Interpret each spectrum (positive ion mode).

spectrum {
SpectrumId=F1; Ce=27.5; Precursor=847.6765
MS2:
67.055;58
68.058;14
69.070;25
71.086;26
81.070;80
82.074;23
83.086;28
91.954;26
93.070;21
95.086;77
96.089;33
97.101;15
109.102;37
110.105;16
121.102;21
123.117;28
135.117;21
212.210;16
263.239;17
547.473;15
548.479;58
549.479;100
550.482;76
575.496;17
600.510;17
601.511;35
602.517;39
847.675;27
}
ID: Tentative composition C53H92NaO6+. Another ion of the same compound would help confirm this. (p = 0.81) The spectrum may be mixed. It comes off at 1185 s.
Assigned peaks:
- 67.055 C5H7+
- 69.070 C5H9+
- 71.086 C5H11+
- 81.070 C6H9+
- 83.086 C6H11+
- 93.070 C7H9+
- 95.086 C7H11+
- 97.101 C7H13+
- 109.102 C8H13+
- 121.102 C9H13+
- 123.117 C9H15+
- 135.117 C10H15+
- 263.239 C18H31O+
- 847.675 C53H92NaO6+ precursor

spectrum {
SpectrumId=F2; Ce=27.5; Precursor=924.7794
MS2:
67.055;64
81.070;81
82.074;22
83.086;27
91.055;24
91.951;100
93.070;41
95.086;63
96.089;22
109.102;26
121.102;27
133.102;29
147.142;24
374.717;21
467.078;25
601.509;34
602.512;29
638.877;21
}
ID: Low-mass fragments fit 133.102 C10H13+, 121.102 C9H13+, 109.102 C8H13+, 95.086 C7H11+, 93.070 C7H9+, 91.055 C7H7+, 83.086 C6H11+, 81.070 C6H9+, 67.055 C5H7+. Often a marker: 91.055 (benzyl or tropylium); isomers are possible. It comes off at 1187 s.

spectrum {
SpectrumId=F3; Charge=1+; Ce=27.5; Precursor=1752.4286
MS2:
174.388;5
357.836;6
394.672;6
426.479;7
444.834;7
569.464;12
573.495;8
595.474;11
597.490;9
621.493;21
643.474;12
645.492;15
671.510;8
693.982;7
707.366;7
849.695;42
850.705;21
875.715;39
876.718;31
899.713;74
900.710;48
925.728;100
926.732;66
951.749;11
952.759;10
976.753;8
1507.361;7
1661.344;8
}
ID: Tentative composition C112H192NaO12+. Another ion of the same compound would help confirm this. Some main peaks are unassigned, so the spectrum may be mixed. It comes off at 1187 s.

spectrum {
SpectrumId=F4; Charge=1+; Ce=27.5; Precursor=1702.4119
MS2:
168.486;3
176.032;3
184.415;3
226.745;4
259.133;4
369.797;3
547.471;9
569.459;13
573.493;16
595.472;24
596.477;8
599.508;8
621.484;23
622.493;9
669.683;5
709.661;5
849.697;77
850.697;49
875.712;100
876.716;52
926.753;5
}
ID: Tentative composition C110H189O12+. Another ion of the same compound would help confirm this. Some main peaks are unassigned, so the spectrum may be mixed. It comes off at 1187 s.

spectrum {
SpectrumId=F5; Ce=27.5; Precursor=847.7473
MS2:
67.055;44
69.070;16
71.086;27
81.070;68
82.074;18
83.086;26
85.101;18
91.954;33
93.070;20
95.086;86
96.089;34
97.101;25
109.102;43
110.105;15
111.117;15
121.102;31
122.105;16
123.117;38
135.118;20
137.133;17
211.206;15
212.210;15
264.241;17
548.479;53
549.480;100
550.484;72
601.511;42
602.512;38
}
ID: Tentative composition C52H99N2O6+. Another ion of the same compound would help confirm this. (p = 0.86). It comes off at 1187 s.
Assigned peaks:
- 67.055 C5H7+
- 69.070 C5H9+
- 71.086 C5H11+
- 81.070 C6H9+
- 83.086 C6H11+
- 85.101 C6H13+
- 93.070 C7H9+
- 95.086 C7H11+
- 97.101 C7H13+
- 109.102 C8H13+
- 111.117 C8H15+
- 121.102 C9H13+
- 123.117 C9H15+
- 135.118 C10H15+
- 137.133 C10H17+
- 211.206 C14H27O+
- 549.480 C34H63NO4+•
- 550.484 C34H64NO4+
- 601.511 C38H67NO4+•
- 602.512 C38H68NO4+

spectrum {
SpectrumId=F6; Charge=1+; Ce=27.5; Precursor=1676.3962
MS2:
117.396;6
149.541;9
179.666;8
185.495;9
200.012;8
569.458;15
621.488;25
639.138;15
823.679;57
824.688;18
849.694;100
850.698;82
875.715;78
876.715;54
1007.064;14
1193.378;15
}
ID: Tentative composition C106H188NaO12+. Another ion of the same compound would help confirm this. Some main peaks are unassigned, so the spectrum may be mixed. It comes off at 1187 s.

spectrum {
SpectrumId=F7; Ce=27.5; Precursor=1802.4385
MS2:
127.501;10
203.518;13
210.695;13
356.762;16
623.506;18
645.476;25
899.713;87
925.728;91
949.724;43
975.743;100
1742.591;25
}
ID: Tentative composition C118H193O12+. Another ion of the same compound would help confirm this. Some main peaks are unassigned, so the spectrum may be mixed. It comes off at 1188 s.

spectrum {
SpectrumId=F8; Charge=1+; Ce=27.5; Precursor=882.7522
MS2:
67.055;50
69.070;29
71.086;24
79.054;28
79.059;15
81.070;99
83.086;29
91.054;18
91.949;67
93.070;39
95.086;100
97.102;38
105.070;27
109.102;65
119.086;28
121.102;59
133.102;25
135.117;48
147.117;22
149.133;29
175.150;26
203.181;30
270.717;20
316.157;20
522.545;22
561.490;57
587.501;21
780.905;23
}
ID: Tentative composition C56H100NO6+. (p = 0.80). It comes off at 1188 s.
Assigned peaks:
- 67.055 C5H7+
- 69.070 C5H9+
- 71.086 C5H11+
- 79.054 C6H7+
- 81.070 C6H9+
- 83.086 C6H11+
- 91.054 C7H7+
- 93.070 C7H9+
- 95.086 C7H11+
- 97.102 C7H13+
- 105.070 C8H9+
- 109.102 C8H13+
- 119.086 C9H11+
- 121.102 C9H13+
- 133.102 C10H13+
- 135.117 C10H15+
- 147.117 C11H15+
- 149.133 C11H17+
- 175.150 C13H19+
- 203.181 C15H23+
- 316.157 C18H22NO4+
- 561.490 C36H65O4+
- 587.501 C38H67O4+

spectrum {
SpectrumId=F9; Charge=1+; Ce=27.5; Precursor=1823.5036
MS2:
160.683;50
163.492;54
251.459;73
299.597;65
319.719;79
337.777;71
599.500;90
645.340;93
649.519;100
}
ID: Tentative composition C118H200NO12+. Another ion of the same compound would help confirm this. Some main peaks are unassigned, so the spectrum may be mixed. It comes off at 1188 s.

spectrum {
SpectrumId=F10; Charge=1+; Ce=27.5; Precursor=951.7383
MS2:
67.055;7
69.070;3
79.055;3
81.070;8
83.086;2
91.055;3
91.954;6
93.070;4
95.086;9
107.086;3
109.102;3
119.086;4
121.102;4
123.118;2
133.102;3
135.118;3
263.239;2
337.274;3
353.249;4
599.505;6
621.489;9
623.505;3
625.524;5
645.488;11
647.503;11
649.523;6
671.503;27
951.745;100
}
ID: Tentative composition C61H100NaO6+. It comes off at 1190 s.
Assigned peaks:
- 67.055 C5H7+
- 69.070 C5H9+
- 79.055 C6H7+
- 81.070 C6H9+
- 83.086 C6H11+
- 91.055 C7H7+
- 93.070 C7H9+
- 95.086 C7H11+
- 107.086 C8H11+
- 109.102 C8H13+
- 119.086 C9H11+
- 121.102 C9H13+
- 123.118 C9H15+
- 133.102 C10H13+
- 135.118 C10H15+
- 263.239 C18H31O+
- 353.249 C24H33O2+
- 625.524 C41H69O4+
- 951.745 C61H100NaO6+ precursor

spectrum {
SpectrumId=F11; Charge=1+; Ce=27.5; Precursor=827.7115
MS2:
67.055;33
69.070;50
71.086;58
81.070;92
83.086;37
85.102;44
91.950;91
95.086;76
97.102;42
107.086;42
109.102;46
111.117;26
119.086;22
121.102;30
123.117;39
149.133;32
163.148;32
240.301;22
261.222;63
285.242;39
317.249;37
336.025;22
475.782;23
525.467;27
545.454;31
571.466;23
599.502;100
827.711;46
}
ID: Tentative composition C53H95O6+. It comes off at 1190 s.
Assigned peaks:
- 67.055 C5H7+
- 69.070 C5H9+
- 71.086 C5H11+
- 81.070 C6H9+
- 83.086 C6H11+
- 85.102 C6H13+
- 95.086 C7H11+
- 97.102 C7H13+
- 107.086 C8H11+
- 109.102 C8H13+
- 111.117 C8H15+
- 119.086 C9H11+
- 121.102 C9H13+
- 123.117 C9H15+
- 149.133 C11H17+
- 163.148 C12H19+
- 261.222 C18H29O+
- 285.242 C17H33O3+
- 317.249 C21H33O2+
- 525.467 C36H61O2+
- 545.454 C35H61O4+
- 599.502 C39H67O4+
- 827.711 C53H95O6+ precursor

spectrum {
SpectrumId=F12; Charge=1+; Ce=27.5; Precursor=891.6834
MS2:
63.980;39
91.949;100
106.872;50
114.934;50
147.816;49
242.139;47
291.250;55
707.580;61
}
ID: Tentative composition C55H96KO6+. Another ion of the same compound would help confirm this. Some main peaks are unassigned, so the spectrum may be mixed. It comes off at 1190 s.

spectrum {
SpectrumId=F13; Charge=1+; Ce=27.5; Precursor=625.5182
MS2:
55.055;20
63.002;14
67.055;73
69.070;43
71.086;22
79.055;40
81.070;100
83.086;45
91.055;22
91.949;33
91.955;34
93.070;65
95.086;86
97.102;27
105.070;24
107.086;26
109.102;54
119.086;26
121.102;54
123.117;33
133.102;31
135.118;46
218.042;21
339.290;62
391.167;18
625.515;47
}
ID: C41H69O4+; most likely C41H70O5 as [M+H-H2O]+. No structure assigned. Class: Glycerolipids. (p = 0.88). It comes off at 1190 s.
Assigned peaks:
- 55.055 C4H7+
- 67.055 C5H7+
- 69.070 C5H9+
- 71.086 C5H11+
- 79.055 C6H7+
- 81.070 C6H9+
- 83.086 C6H11+
- 91.055 C7H7+
- 93.070 C7H9+
- 95.086 C7H11+
- 97.102 C7H13+
- 105.070 C8H9+
- 107.086 C8H11+
- 109.102 C8H13+
- 119.086 C9H11+
- 121.102 C9H13+
- 123.117 C9H15+
- 133.102 C10H13+
- 135.118 C10H15+
- 339.290 C21H39O3+
- 625.515 C41H69O4+ precursor

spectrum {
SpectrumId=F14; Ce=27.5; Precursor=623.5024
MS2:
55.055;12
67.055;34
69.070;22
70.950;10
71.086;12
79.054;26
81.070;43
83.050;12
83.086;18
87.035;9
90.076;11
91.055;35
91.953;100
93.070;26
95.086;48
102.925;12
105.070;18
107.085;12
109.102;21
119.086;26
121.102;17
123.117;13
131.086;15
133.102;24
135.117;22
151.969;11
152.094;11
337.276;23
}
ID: Composition C41H67O4+; not identified further. Class: Glycerolipids. A better scan would help confirm this. (p = 0.95). It comes off at 1190 s.
Assigned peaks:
- 55.055 C4H7+
- 67.055 C5H7+
- 69.070 C5H9+
- 71.086 C5H11+
- 79.054 C6H7+
- 81.070 C6H9+
- 83.050 C5H7O+
- 83.086 C6H11+
- 91.055 C7H7+
- 93.070 C7H9+
- 95.086 C7H11+
- 105.070 C8H9+
- 107.085 C8H11+
- 109.102 C8H13+
- 119.086 C9H11+
- 121.102 C9H13+
- 123.117 C9H15+
- 131.086 C10H11+
- 133.102 C10H13+
- 135.117 C10H15+
- 337.276 C21H37O3+

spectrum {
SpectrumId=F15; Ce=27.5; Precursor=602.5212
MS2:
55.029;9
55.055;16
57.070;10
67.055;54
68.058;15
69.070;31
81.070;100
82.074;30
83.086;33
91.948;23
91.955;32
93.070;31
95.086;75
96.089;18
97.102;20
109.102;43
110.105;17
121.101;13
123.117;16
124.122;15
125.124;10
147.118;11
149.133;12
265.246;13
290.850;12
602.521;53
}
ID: Low-mass fragments fit 149.133 C11H17+, 147.118 C11H15+, 123.117 C9H15+, 121.101 C9H13+, 109.102 C8H13+, 97.102 C7H13+, 95.086 C7H11+, 93.070 C7H9+, 83.086 C6H11+, 81.070 C6H9+, 69.070 C5H9+, 67.055 C5H7+, 57.070 C4H9+, 55.055 C4H7+, 55.029 C2H3N2+. It comes off at 1190 s.

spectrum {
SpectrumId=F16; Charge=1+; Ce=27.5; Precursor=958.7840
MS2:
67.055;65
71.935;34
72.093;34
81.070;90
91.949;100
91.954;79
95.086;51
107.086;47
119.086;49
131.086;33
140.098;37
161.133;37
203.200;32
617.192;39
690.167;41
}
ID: Tentative composition C62H104NO6+. (p = 0.86). It comes off at 1191 s.
Assigned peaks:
- 67.055 C5H7+
- 81.070 C6H9+
- 95.086 C7H11+
- 107.086 C8H11+
- 119.086 C9H11+
- 131.086 C10H11+
- 161.133 C12H17+

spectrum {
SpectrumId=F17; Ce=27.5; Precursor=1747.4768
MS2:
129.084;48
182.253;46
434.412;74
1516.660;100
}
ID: Tentative composition C112H196NO12+. Another ion of the same compound would help confirm this. Some main peaks are unassigned, so the spectrum may be mixed. It comes off at 1191 s.

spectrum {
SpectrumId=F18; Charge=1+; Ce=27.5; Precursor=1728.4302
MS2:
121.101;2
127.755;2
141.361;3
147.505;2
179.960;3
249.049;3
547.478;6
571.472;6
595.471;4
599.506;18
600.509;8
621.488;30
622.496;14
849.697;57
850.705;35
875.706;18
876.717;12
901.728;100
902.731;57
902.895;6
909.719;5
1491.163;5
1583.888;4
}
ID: Tentative composition C110H192NaO12+. Another ion of the same compound would help confirm this. Some main peaks are unassigned, so the spectrum may be mixed. It comes off at 1193 s.

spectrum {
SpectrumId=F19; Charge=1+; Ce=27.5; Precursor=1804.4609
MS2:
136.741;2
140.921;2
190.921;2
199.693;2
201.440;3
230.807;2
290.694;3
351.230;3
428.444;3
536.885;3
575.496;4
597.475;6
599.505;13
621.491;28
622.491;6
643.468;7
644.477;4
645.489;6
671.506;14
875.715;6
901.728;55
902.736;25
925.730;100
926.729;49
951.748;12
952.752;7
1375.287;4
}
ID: Tentative composition C116H196NaO12+. Another ion of the same compound would help confirm this. Some main peaks are unassigned, so the spectrum may be mixed. It comes off at 1193 s.

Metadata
Mass spectrometer: Thermo Q Exactive Orbitrap
Run type: pooled QC
Run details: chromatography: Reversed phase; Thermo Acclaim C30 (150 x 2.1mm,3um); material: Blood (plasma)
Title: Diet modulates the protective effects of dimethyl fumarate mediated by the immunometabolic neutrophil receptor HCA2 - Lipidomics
